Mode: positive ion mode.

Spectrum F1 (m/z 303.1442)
TALL: [129.018 [C5H5O4+] 257.129 285.124 157.013 [C6H5O5+] 185.081 [C9H13O4+]]
MEDIUM: [139.003 183.066 [C9H11O4+] 243.114 229.135]
SHORT: [147.029 [C5H7O5+]]
What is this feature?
Ion C14H23O7+, likely [M+H]+ of C14H22O7; structure open. Confidence 0.71. RT 6.0 min.

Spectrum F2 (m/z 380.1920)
TALL: [345.157 111.044 [C6H7O2+] 203.092 [C9H15O5+] 185.081 [C9H13O4+] 217.107 [C10H17O5+] 129.055 [C6H9O3+] 143.070 [C7H11O3+]]
MEDIUM: [161.081 [C7H13O4+] 101.060 [C5H9O2+] 115.076 [C6H11O2+]]
What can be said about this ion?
Ion C16H30NO9+, likely [M+NH4]+ of C16H26O9; structure open. Class: Glycerolipids. Confidence 0.99. RT 6.0 min.

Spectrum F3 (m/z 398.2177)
TALL: [363.144 363.181 [C20H27O6+] 381.154 345.171 [C20H25O5+] 317.139 [C18H21O5+] 335.149 [C18H23O6+] 345.133 317.175 [C19H25O4+] 299.165 [C19H23O3+]]
MEDIUM: [289.144 [C17H21O4+]]
Annotation?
Ion C20H32NO7+, likely [M+NH4]+ of C20H28O7; structure open. Confidence 0.97. RT 6.0 min.

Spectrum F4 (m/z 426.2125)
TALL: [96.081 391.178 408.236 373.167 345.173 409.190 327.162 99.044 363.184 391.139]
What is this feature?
Composition C21H32NO8+; not identified further. This scan alone may not settle the call. RT 6.2 min.

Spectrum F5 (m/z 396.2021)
TALL: [185.081 [C9H13O4+] 315.144 [C15H23O7+] 361.166 [C20H25O6+]]
MEDIUM: [379.177 [C20H27O7+] 343.155 [C20H23O5+] 111.044 [C6H7O2+] 333.171 [C19H25O5+] 361.128 379.138]
SHORT: [297.148 [C19H21O3+]]
Best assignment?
Composition C20H30NO7+; not identified further. This scan alone may not settle the call. Confidence 0.98. RT 6.2 min.

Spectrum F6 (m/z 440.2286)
TALL: [405.154 405.193 387.181 [C22H27O6+] 423.158 359.149 [C20H23O6+] 359.187 [C21H27O5+] 377.160 [C20H25O7+] 341.176 [C21H25O4+] 387.143 369.170 [C22H25O5+]]
Annotation?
Ion C22H34NO8+, likely [M+NH4]+ of C22H30O8; structure open. Confidence 0.92. RT 6.2 min.

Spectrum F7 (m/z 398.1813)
TALL: [363.181 363.143 [C19H23O7+] 345.170 381.154 [C19H25O8+] 317.139 [C18H21O5+] 335.149 [C18H23O6+] 317.175 381.193 345.133 [C19H21O6+] 299.164]
Best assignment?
Ion C19H28NO8+, likely [M+NH4]+ of C19H24O8; structure open. Confidence 0.96. RT 6.2 min.

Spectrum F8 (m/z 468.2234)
TALL: [433.188 415.174 387.181 [C22H27O6+] 369.170 [C22H25O5+] 451.205 405.197 373.165 [C21H25O6+]]
MEDIUM: [397.161 355.154 [C21H23O5+] 327.160 [C20H23O4+]]
Identity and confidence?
Composition C23H34NO9+; not identified further. Confidence 0.99. RT 6.2 min.

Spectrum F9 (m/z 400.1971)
TALL: [365.158 347.148 319.153 [C18H23O5+] 347.185 383.169 337.164 [C18H25O6+] 365.197 301.143 [C18H21O4+] 273.148 [C17H21O3+]]
MEDIUM: [115.075 [C6H11O2+]]
Annotation?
Ion C19H30NO8+, likely [M+NH4]+ of C19H26O8; structure open. Confidence 0.96. RT 6.3 min.

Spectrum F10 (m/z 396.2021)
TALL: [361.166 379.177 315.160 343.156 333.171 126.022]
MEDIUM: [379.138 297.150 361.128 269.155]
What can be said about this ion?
Ion C20H30NO7+, likely [M+NH4]+ of C20H26O7; structure open. RT 6.3 min.

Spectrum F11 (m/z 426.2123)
TALL: [391.177 210.149 [C12H20NO2+] 345.171 99.044 [C5H7O2+] 373.167 100.112 409.188 327.161 89.060 [C4H9O2+] 363.182]
What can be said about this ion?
Composition C21H32NO8+; not identified further. Confidence 1.00. RT 6.3 min.

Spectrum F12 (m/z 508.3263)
TALL: [89.060 133.086]
MEDIUM: [177.112 87.044 [C4H7O2+] 102.068 80.055]
SHORT: [221.138 124.081 199.126 155.099]
Annotation?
Ion formula probably C28H46NO7+. This scan alone may not settle the call. Confidence 0.72. RT 6.3 min.

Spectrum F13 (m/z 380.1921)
TALL: [87.044 [C4H7O2+] 155.071 [C8H11O3+] 173.081 [C8H13O4+] 345.170 363.182 191.092 [C8H15O5+]]
MEDIUM: [259.117 [C12H19O6+] 105.055 [C4H9O3+] 363.144 327.160]
Which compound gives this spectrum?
Tentatively CC(O)CC(=O)OC(C)CC(=O)OC(C)CC(=O)OC(C)CC(=O)O (C16H26O9, [M+NH4]+). Class: Carboxylic acids and derivatives. Confidence 0.68. RT 6.4 min.
Chance of each structure for C16H26O9 [M+NH4]+: 0.68 CC(O)CC(=O)OC(C)CC(=O)OC(C)CC(=O)OC(C)CC(=O)O | 0.32 none of these

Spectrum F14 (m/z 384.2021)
TALL: [117.091 [C6H13O2+] 175.133 [C9H19O3+]]
MEDIUM: [367.270 233.175 [C12H25O4+]]
SHORT: [349.165 [C19H25O6+] 115.076 [C6H11O2+] 331.154 [C19H23O5+] 367.176 [C19H27O7+] 303.159 [C18H23O4+] 251.186]
Best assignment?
Ion C19H30NO7+, likely [M+NH4]+ of C19H26O7; structure open. Confidence 0.90. RT 6.4 min.

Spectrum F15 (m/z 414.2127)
TALL: [379.177 361.166 333.171 315.161 287.165 [C18H23O3+] 397.187 [C20H29O8+] 215.107 [C14H15O2+] 205.122 [C13H17O2+] 319.156 233.117 [C14H17O3+]]
Annotation?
Ion C20H32NO8+, likely [M+NH4]+ of C20H28O8; structure open. Confidence 0.96. RT 6.4 min.

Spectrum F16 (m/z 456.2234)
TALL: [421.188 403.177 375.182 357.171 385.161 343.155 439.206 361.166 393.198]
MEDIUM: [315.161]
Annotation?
Composition C22H34NO9+; not identified further. RT 6.4 min.

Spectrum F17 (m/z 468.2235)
TALL: [433.185 [C23H29O8+] 387.180 [C22H27O6+] 451.199 415.169 369.169 [C22H25O5+] 405.195]
MEDIUM: [415.215 135.081 [C9H11O+] 355.154 [C21H23O5+] 99.044 [C5H7O2+]]
What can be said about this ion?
Ion C23H34NO9+, likely [M+NH4]+ of C23H30O9; structure open. This scan alone may not settle the call. Confidence 0.93. RT 6.6 min.

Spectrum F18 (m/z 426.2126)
TALL: [408.231 391.176 [C21H27O7+]]
MEDIUM: [373.165 [C21H25O6+] 345.171 [C20H25O5+] 409.190 363.181 [C20H27O6+] 327.160 [C20H23O4+] 331.155 [C19H23O5+] 299.165 [C19H23O3+] 317.176 [C19H25O4+]]
Best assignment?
Ion C21H32NO8+, likely [M+NH4]+ of C21H28O8; structure open. Confidence 0.97. RT 6.6 min.

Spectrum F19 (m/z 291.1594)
TALL: [138.092 122.060 273.149 [C17H21O3+] 245.154 [C16H21O2+] 291.160 [C17H23O4+ precursor]]
MEDIUM: [210.100 255.138 [C17H19O2+] 227.143 [C16H19O+] 145.101 [C11H13+] 157.101 [C12H13+]]
What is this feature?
Composition C17H23O4+; not identified further. May be an in-source fragment. Confidence 1.00. RT 6.6 min.

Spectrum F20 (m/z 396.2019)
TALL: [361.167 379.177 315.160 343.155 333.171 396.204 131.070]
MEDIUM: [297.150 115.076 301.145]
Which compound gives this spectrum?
Ion C20H30NO7+, likely [M+NH4]+ of C20H26O7; structure open. RT 6.7 min.

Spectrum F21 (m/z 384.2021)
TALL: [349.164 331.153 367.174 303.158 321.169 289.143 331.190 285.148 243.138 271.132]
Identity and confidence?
Ion C19H30NO7+, likely [M+NH4]+ of C19H26O7; structure open. RT 6.7 min.

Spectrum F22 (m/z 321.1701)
TALL: [321.170 [C18H25O5+ precursor] 303.160 [C18H23O4+] 304.127 161.096 [C11H13O+] 257.154 [C17H21O2+] 143.086 [C11H11+] 243.138 [C16H19O2+] 240.111 275.165 [C17H23O3+] 285.149 [C18H21O3+]]
What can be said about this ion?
Ion C18H25O5+, likely [M+H]+ of C18H24O5; structure open. Confidence 0.88. RT 6.8 min.

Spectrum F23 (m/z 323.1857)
TALL: [227.143 [C16H19O+] 305.177 213.128 [C15H17O+] 195.117 [C15H15+] 323.186 [C18H27O5+ precursor] 185.133 [C14H17+] 157.101 [C12H13+] 287.166 145.101 [C11H13+] 209.133 [C16H17+]]
Identity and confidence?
Ion C18H27O5+, likely [M+H]+ of C18H26O5; structure open. Confidence 0.88. RT 6.9 min.

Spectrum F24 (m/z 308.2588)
TALL: [308.259 [C19H34NO2+ precursor] 240.196 [C14H26NO2+] 104.071 [C4H10NO2+] 170.118 [C9H16NO2+] 238.181 [C14H24NO2+] 172.133 [C9H18NO2+] 116.071 [C5H10NO2+]]
MEDIUM: [117.055 291.155 273.144]
Identity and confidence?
Ion formula probably C19H34NO2+. Confidence 0.80. RT 6.9 min.

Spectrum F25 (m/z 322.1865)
TALL: [157.050 [C7H9O4+]]
MEDIUM: [203.091 [C9H15O5+] 305.139 287.128 241.123 259.133 129.018 [C5H5O4+] 287.165]
SHORT: [305.175 269.118]
What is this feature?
Ion formula probably C14H28NO7+. Confidence 0.65. RT 6.9 min.

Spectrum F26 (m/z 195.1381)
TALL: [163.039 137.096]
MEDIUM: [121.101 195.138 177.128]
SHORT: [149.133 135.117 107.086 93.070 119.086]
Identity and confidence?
Composition C12H19O2+; not identified further. Some main peaks are unassigned, so the spectrum may be mixed. RT 7.0 min.

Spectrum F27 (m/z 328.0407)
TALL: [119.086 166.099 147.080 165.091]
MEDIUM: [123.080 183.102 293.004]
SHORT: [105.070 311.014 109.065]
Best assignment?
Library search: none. Tentative formulas, best first: C14H15ClNO4S+ (94% of fragment height). Precursor loses H2O + NH3 to 293.004. Small ions: 123.080 C8H11O+, 119.086 C9H11+, 105.070 C8H9+. RT 7.0 min.

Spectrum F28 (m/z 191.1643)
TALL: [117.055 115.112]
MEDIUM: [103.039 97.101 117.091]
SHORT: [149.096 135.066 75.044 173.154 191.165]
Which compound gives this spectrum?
Ion formula probably C10H23O3+. RT 7.0 min.

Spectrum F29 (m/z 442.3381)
TALL: [117.091 [C6H13O2+] 175.133 [C9H19O3+]]
MEDIUM: [425.311 [C21H45O8+] 233.175 [C12H25O4+]]
SHORT: [115.076 [C6H11O2+] 99.044 [C5H7O2+] 251.186 [C12H27O5+] 99.081 [C6H11O+] 89.060 101.096]
Identity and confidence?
Likely PPG (7), CC(O)COC(C)COC(C)COC(C)COC(C)COC(C)COC(C)CO (C21H44O8, [M+NH4]+). Confidence 0.75. RT 7.1 min.
Chance of each structure for C21H44O8 [M+NH4]+: 0.75 PPG (7), CC(O)COC(C)COC(C)COC(C)COC(C)COC(C)COC(C)CO | 0.04 CC(O)COCC(C)OCC(C)OCC(C)OCC(C)OCC(C)OCC(C)O | 0.21 none of these

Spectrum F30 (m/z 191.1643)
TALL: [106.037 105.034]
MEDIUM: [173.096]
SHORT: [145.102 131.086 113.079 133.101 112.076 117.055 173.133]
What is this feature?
Ion formula probably C10H23O3+. This scan alone may not settle the call. RT 7.2 min.

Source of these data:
Source given for the study: environmental samples
Instrument: Q Exactive
Study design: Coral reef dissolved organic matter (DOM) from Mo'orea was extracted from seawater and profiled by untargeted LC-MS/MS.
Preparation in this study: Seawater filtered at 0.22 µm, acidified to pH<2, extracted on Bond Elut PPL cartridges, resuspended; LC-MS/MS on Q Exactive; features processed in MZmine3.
Material: seawater DOM (PPL extract)
Method: Q Exactive LC-MS/MS, PPL extract
Setting: coral reef, Mo'orea
Project: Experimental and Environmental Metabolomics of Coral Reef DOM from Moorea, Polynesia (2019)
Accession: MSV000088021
